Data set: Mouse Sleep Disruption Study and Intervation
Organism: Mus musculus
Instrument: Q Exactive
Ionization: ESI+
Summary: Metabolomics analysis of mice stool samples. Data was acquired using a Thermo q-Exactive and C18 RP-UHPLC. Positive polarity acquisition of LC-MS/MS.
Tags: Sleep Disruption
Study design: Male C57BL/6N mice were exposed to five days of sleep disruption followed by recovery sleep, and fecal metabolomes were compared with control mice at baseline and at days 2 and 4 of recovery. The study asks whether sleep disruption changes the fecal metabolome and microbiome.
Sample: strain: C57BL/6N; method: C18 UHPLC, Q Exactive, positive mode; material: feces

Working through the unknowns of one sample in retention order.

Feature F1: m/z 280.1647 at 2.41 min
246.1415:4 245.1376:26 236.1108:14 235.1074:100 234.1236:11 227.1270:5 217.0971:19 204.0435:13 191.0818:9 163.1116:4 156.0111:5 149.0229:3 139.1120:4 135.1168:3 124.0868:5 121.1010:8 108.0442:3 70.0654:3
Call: Tentative composition C14H22N3O3+. Confidence 0.66.
Peak assignments: m/z 124.0868 C6H10N3+; m/z 163.1116 C11H15O+; m/z 191.0818 C10H11N2O2+ (loss of C4H11NO); m/z 217.0971 C12H13N2O2+ (loss of C2H9NO); m/z 234.1236 C12H16N3O2+ (loss of C2H6O); m/z 235.1074 C12H15N2O3+ (loss of C2H7N)

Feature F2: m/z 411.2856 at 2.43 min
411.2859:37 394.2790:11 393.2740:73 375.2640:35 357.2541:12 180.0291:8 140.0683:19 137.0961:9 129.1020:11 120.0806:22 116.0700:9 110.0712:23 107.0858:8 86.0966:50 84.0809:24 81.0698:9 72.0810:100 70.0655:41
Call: Tentative composition C22H39N2O5+. Confidence 0.50.
Peak assignments: m/z 70.0655 C4H8N+; m/z 72.0810 C4H10N+; m/z 81.0698 C6H9+; m/z 84.0809 C5H10N+; m/z 86.0966 C5H12N+; m/z 107.0858 C8H11+; m/z 116.0700 C5H10NO2+; m/z 120.0806 C8H10N+; m/z 129.1020 C6H13N2O+; m/z 137.0961 C9H13O+; m/z 180.0291 C8H6NO4+; m/z 357.2541 C22H33N2O2+ (loss of 3 H2O); m/z 375.2640 C22H35N2O3+ (loss of 2 H2O); m/z 393.2740 C22H37N2O4+ (loss of H2O); m/z 411.2859 precursor

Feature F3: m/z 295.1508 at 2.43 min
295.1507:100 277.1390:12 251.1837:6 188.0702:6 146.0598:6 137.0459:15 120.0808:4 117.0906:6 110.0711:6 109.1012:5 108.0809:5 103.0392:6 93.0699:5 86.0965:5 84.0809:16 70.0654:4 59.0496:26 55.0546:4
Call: Neutral losses: H2O to 277.1390. Fragments with one fitting formula: 120.0808 C8H10N+, 109.1012 C8H13+, 108.0809 C7H10N+, 103.0392 C4H7O3+, 93.0699 C7H9+, 86.0965 C5H12N+, 84.0809 C5H10N+, 70.0654 C4H8N+, 59.0496 C3H7O+, 55.0546 C4H7+. Often a marker: 120.0808 (phenylalanine immonium), 86.0965 (leucine or isoleucine immonium), 84.0809 (lysine or pipecolate immonium); isomers are possible.

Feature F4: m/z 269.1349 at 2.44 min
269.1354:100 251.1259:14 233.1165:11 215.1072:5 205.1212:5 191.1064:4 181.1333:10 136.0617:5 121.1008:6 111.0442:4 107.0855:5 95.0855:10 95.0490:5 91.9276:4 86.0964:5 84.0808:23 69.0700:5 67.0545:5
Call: Neutral losses: H2O to 251.1259. Fragments with one fitting formula: 107.0855 C8H11+, 95.0855 C7H11+, 86.0964 C5H12N+, 84.0808 C5H10N+, 69.0700 C5H9+, 67.0545 C5H7+. Often a marker: 86.0964 (leucine or isoleucine immonium), 84.0808 (lysine or pipecolate immonium); isomers are possible.

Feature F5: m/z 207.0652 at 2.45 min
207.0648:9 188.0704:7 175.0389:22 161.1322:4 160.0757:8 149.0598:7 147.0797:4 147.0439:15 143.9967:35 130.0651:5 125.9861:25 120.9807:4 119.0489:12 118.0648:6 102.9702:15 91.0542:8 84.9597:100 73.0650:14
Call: Likely calcium adduct ion: CaC5H15N2O4+. Confidence 0.87.

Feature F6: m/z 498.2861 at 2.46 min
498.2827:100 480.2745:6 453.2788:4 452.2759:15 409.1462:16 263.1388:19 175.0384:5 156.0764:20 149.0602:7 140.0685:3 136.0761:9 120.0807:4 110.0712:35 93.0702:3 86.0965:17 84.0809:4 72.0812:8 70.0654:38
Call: Neutral losses: H2O to 480.2745. Fragments with one fitting formula: 120.0807 C8H10N+, 93.0702 C7H9+, 86.0965 C5H12N+, 84.0809 C5H10N+, 72.0812 C4H10N+, 70.0654 C4H8N+. Often a marker: 86.0965 (leucine or isoleucine immonium), 70.0654 (proline immonium); isomers are possible.

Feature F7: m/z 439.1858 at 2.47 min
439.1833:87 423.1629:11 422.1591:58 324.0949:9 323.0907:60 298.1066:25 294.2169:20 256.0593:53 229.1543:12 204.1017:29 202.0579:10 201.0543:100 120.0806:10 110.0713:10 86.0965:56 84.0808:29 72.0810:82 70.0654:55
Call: Ion C24H27N2O6+, likely [M+H]+ of C24H26N2O6; structure open. Confidence 0.82.
Peak assignments: m/z 70.0654 C4H8N+; m/z 72.0810 C4H10N+; m/z 84.0808 C5H10N+; m/z 86.0965 C5H12N+; m/z 120.0806 C8H10N+; m/z 201.0543 C12H9O3+; m/z 204.1017 C12H14NO2+; m/z 256.0593 C14H10NO4+; m/z 298.1066 C17H16NO4+; m/z 323.0907 C19H15O5+; m/z 422.1591 C24H24NO6+ (loss of NH3); m/z 439.1833 precursor

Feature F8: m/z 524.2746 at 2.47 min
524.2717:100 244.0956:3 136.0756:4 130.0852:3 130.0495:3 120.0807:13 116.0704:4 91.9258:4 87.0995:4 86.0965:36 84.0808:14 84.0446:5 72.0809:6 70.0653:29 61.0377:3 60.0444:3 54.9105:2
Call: Ion C27H39N3NaO6+, likely [M+Na]+ of C27H39N3O6; structure open. This ion alone may not settle the call. Confidence 0.86.
Peak assignments: m/z 60.0444 C2H6NO+; m/z 70.0653 C4H8N+; m/z 72.0809 C4H10N+; m/z 84.0446 C4H6NO+; m/z 84.0808 C5H10N+; m/z 86.0965 C5H12N+; m/z 116.0704 C5H10NO2+; m/z 120.0807 C8H10N+; m/z 130.0495 C5H8NO3+; m/z 130.0852 C6H12NO2+; m/z 136.0756 C8H10NO+; m/z 524.2717 precursor

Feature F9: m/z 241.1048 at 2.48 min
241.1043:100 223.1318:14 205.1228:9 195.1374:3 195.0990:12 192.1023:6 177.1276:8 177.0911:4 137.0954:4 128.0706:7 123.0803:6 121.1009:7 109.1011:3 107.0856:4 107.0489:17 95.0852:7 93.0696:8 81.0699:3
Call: Neutral losses: CH2O2 to 195.0990. Fragments with one fitting formula: 109.1011 C8H13+, 107.0856 C8H11+, 81.0699 C6H9+.

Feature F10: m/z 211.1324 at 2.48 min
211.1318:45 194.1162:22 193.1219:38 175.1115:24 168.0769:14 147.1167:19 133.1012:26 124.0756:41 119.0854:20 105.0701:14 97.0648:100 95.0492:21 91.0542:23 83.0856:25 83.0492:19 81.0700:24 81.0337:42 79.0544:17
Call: Ion C12H19O3+, likely [M+H]+ of C12H18O3; structure open. Confidence 0.72.
Peak assignments: m/z 79.0544 C6H7+; m/z 81.0337 C5H5O+; m/z 81.0700 C6H9+; m/z 83.0492 C5H7O+; m/z 83.0856 C6H11+; m/z 91.0542 C7H7+; m/z 95.0492 C6H7O+; m/z 97.0648 C6H9O+; m/z 105.0701 C8H9+; m/z 119.0854 C9H11+ (loss of C3H8O3); m/z 133.1012 C10H13+ (loss of C2H6O3); m/z 147.1167 C11H15+ (loss of CH2O2 + H2O); m/z 175.1115 C12H15O+ (loss of 2 H2O); m/z 193.1219 C12H17O2+ (loss of H2O); m/z 211.1318 precursor

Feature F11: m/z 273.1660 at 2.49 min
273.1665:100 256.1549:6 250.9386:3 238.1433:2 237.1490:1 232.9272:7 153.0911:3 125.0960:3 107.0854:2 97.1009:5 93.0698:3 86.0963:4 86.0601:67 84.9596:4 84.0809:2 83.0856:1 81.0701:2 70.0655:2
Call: Reads as inorganic or metal-containing ion. A better scan would help confirm this. Confidence 0.78.

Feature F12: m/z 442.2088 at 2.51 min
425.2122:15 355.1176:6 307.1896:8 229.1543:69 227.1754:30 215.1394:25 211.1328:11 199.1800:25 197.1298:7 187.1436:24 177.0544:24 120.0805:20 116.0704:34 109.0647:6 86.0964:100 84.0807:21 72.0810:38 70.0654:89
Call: Fragments with one fitting formula: 116.0704 C5H10NO2+, 86.0964 C5H12N+, 84.0807 C5H10N+, 72.0810 C4H10N+, 70.0654 C4H8N+. Often a marker: 86.0964 (leucine or isoleucine immonium), 84.0807 (lysine or pipecolate immonium), 70.0654 (proline immonium); isomers are possible.

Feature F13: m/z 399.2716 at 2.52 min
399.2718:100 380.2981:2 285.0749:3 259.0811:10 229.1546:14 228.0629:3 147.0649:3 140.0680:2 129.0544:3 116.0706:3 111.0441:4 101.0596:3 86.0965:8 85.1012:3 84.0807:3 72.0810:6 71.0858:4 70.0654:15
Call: Fragments with one fitting formula: 116.0706 C5H10NO2+, 86.0965 C5H12N+, 85.1012 C6H13+, 84.0807 C5H10N+, 72.0810 C4H10N+, 71.0858 C5H11+, 70.0654 C4H8N+. Often a marker: 86.0965 (leucine or isoleucine immonium), 84.0807 (lysine or pipecolate immonium), 70.0654 (proline immonium); isomers are possible.

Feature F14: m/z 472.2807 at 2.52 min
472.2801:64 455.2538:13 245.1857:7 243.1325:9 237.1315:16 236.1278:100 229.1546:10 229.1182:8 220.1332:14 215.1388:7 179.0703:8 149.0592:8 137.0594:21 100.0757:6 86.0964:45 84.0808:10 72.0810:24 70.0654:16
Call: Neutral losses: NH3 to 455.2538. Formula candidates: C26H38N3O5+ 0.56; C23H42N3O5S+ 0.16. If right, neutral C26H37N3O5, [M+H]+. Assuming C26H38N3O5+: fragments: 455.2538 C26H35N2O5+, 245.1857 C12H25N2O3+, 243.1325 C11H19N2O4+, 236.1278 C13H18NO3+, 229.1546 C11H21N2O3+, 229.1182 C10H17N2O4+, 220.1332 C13H18NO2+, 215.1388 C10H19N2O3+, 179.0703 C10H11O3+, 149.0592 C9H9O2+, 137.0594 C8H9O2+, 100.0757 C5H10NO+, 86.0964 C5H12N+, 84.0808 C5H10N+, 72.0810 C4H10N+, 70.0654 C4H8N+.

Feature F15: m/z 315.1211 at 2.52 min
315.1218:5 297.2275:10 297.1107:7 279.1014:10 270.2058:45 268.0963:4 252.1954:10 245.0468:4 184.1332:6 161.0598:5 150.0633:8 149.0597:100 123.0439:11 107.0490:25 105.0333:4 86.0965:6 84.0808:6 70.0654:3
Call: Ion C18H19O5+, likely [M+H]+ of C18H18O5; structure open. Confidence 0.79.
Peak assignments: m/z 107.0490 C7H7O+; m/z 123.0439 C7H7O2+; m/z 149.0597 C9H9O2+; m/z 161.0598 C10H9O2+; m/z 279.1014 C18H15O3+ (loss of 2 H2O); m/z 297.1107 C18H17O4+ (loss of H2O); m/z 315.1218 precursor
Structure candidates for C18H18O5 [M+H]+, most likely first: 5-Hydroxyenterolactone, O=C1OCC(Cc2cccc(O)c2)C1Cc1cc(O)cc(O)c1: 10%; 4-Hydroxyenterolactone, O=C1OCC(Cc2cccc(O)c2)C1Cc1ccc(O)c(O)c1: 6%; 4'-Hydroxyenterolactone, O=C1OCC(Cc2ccc(O)c(O)c2)C1Cc1cccc(O)c1: 4%; 6'-Hydroxyenterolactone, O=C1OCC(Cc2cc(O)ccc2O)C1Cc1cccc(O)c1: 3%; other: 77%

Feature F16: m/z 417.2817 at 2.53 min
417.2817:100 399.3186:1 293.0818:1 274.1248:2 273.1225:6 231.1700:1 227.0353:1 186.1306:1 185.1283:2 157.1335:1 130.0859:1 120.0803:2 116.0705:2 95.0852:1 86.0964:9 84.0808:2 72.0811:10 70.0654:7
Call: Fragments with one fitting formula: 116.0705 C5H10NO2+, 86.0964 C5H12N+, 84.0808 C5H10N+, 72.0811 C4H10N+, 70.0654 C4H8N+. Often a marker: 86.0964 (leucine or isoleucine immonium), 84.0808 (lysine or pipecolate immonium), 70.0654 (proline immonium); isomers are possible.

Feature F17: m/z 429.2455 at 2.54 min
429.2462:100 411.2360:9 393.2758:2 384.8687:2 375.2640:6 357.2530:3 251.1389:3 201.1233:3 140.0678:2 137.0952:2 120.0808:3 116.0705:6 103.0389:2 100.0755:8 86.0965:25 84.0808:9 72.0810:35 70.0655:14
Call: Neutral losses: H2O to 411.2360. Fragments with one fitting formula: 120.0808 C8H10N+, 116.0705 C5H10NO2+, 103.0389 C4H7O3+, 86.0965 C5H12N+, 84.0808 C5H10N+, 72.0810 C4H10N+, 70.0655 C4H8N+. Often a marker: 86.0965 (leucine or isoleucine immonium), 84.0808 (lysine or pipecolate immonium), 70.0655 (proline immonium); isomers are possible.

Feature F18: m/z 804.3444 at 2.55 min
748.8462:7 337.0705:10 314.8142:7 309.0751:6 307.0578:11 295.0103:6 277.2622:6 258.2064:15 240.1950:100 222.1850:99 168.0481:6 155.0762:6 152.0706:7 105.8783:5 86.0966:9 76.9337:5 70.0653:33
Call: Fragments with one fitting formula: 86.0966 C5H12N+, 70.0653 C4H8N+. Often a marker: 70.0653 (proline immonium); isomers are possible.

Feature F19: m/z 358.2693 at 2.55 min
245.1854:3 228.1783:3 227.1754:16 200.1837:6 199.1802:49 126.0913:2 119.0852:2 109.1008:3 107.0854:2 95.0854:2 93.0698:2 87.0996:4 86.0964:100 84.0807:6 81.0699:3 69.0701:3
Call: Ion C18H36N3O4+, likely [M+H]+ of C18H35N3O4; structure open. Confidence 0.97.
Peak assignments: m/z 84.0807 C5H10N+; m/z 86.0964 C5H12N+; m/z 199.1802 C11H23N2O+; m/z 227.1754 C12H23N2O2+
Structure candidates for C18H35N3O4 [M+H]+, most likely first: Leu-leu-leu, CC(C)CC(N)C(=O)NC(CC(C)C)C(=O)NC(CC(C)C)C(=O)O: 15%; Ile-Ile-Ile, CCC(C)C(N)C(=O)NC(C(=O)NC(C(=O)O)C(C)CC)C(C)CC: 4%; other: 81%

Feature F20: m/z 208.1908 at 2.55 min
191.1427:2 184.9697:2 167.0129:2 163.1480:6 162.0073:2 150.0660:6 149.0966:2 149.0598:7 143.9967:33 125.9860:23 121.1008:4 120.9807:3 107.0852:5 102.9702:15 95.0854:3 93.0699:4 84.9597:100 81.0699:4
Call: Tentative composition C10H26NO3+. This spectrum alone may not be enough to confirm it. Some main peaks are unassigned, so the spectrum may be mixed.

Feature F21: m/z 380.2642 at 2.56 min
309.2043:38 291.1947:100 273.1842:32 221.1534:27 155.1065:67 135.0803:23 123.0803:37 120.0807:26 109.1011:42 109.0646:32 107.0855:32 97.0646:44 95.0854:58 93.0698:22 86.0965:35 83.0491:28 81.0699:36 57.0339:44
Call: Tentative composition C18H38NO7+. Confidence 0.78.
Peak assignments: m/z 57.0339 C3H5O+; m/z 81.0699 C6H9+; m/z 83.0491 C5H7O+; m/z 93.0698 C7H9+; m/z 95.0854 C7H11+; m/z 97.0646 C6H9O+; m/z 107.0855 C8H11+; m/z 109.0646 C7H9O+; m/z 109.1011 C8H13+; m/z 123.0803 C8H11O+; m/z 135.0803 C9H11O+; m/z 155.1065 C9H15O2+; m/z 291.1947 C18H27O3+ (loss of H11NO4); m/z 309.2043 C18H29O4+ (loss of H9NO3)

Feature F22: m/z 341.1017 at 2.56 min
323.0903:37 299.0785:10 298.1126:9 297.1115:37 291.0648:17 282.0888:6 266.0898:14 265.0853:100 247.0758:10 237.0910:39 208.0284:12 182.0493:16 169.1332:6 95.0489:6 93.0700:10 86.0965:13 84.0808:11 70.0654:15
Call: Neutral losses: H2O to 323.0903, CO2 to 297.1115. Fragments with one fitting formula: 93.0700 C7H9+, 86.0965 C5H12N+, 84.0808 C5H10N+, 70.0654 C4H8N+.

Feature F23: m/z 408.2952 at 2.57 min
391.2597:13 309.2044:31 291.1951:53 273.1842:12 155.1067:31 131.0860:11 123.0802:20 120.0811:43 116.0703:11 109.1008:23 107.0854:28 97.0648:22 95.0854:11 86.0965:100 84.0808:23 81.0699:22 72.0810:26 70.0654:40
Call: Formula candidates: C20H42NO7+ 0.51. Assuming C20H42NO7+: assigned ions: 309.2044 C18H29O4+, 291.1951 C18H27O3+, 155.1067 C9H15O2+, 131.0860 C10H11+, 123.0802 C8H11O+, 109.1008 C8H13+, 107.0854 C8H11+, 97.0648 C6H9O+, 95.0854 C7H11+, 81.0699 C6H9+.

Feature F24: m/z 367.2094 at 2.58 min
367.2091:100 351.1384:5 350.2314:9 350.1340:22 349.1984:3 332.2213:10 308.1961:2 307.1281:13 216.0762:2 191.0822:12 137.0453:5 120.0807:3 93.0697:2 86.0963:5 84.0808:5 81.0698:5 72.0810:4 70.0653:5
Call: Neutral losses: H2O to 349.1984. Fragments with one fitting formula: 120.0807 C8H10N+, 93.0697 C7H9+, 86.0963 C5H12N+, 84.0808 C5H10N+, 81.0698 C6H9+, 72.0810 C4H10N+, 70.0653 C4H8N+. Often a marker: 86.0963 (leucine or isoleucine immonium), 84.0808 (lysine or pipecolate immonium), 70.0653 (proline immonium); isomers are possible.

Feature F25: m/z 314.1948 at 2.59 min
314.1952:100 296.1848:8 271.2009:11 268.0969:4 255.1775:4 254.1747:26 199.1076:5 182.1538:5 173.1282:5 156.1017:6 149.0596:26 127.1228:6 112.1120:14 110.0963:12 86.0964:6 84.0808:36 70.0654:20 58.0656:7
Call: Neutral losses: H2O to 296.1848, C2H4O2 to 254.1747, C5H8O4 to 182.1538. Fragments with one fitting formula: 127.1228 C7H15N2+, 112.1120 C7H14N+, 110.0963 C7H12N+, 86.0964 C5H12N+, 84.0808 C5H10N+, 70.0654 C4H8N+, 58.0656 C3H8N+. Often a marker: 86.0964 (leucine or isoleucine immonium), 84.0808 (lysine or pipecolate immonium), 70.0654 (proline immonium); isomers are possible.
